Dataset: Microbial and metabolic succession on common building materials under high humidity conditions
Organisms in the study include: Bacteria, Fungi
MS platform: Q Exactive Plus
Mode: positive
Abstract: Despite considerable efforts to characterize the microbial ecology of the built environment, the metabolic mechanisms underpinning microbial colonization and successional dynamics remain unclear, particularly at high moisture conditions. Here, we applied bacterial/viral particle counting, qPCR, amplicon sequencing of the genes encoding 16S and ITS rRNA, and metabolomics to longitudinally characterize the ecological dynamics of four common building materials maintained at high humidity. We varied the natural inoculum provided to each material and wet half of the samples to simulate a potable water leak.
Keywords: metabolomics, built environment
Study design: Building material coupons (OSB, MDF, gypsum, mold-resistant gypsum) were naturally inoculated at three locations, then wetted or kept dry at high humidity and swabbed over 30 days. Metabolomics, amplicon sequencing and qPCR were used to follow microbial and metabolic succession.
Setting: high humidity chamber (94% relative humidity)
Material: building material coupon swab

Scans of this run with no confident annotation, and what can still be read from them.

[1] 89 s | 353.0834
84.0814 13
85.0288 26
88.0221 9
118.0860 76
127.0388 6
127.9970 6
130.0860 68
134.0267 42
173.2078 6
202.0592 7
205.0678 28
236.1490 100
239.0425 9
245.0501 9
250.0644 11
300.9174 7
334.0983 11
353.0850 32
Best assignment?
By mass alone: 118.0860 C5H12NO2+, 85.0288 C4H5O2+, 84.0814 C5H10N+.

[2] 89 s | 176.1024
60.0563 6
70.0656 44 C4H8N+
106.9920 4
113.0709 32 C5H9N2O+ (loss of CH5NO2)
114.0549 6 C5H8NO2+ (loss of CH6N2O)
115.0866 17 C5H11N2O+ (loss of CH3NO2)
116.0706 13 C5H10NO2+ from *CCCC(N)C(=O)O
118.0862 6 C5H12NO2+ from *CCCC(N)C(=O)O
149.0229 100
159.0759 85 C6H11N2O3+ (loss of NH3)
Best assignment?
[M+H]+ of C6H13N3O3: Citrulline, NC(=O)NCCCC(N)C(=O)O. Likely class: Carboxylic acids and derivatives. (p = 0.91).
Ranked candidates for C6H13N3O3 [M+H]+: 0.91 Citrulline, NC(=O)NCCCC(N)C(=O)O; 0.09 other

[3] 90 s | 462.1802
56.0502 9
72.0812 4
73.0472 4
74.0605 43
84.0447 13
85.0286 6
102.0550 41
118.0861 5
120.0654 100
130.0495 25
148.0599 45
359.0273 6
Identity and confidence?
Tentative formulas, best first: C16H32NO14+, score 0.72. By mass alone: 130.0495 C5H8NO3+, 120.0654 C4H10NO3+, 118.0861 C5H12NO2+, 102.0550 C4H8NO2+, 85.0286 C4H5O2+, 84.0447 C4H6NO+, 74.0605 C3H8NO+, 56.0502 C3H6N+.
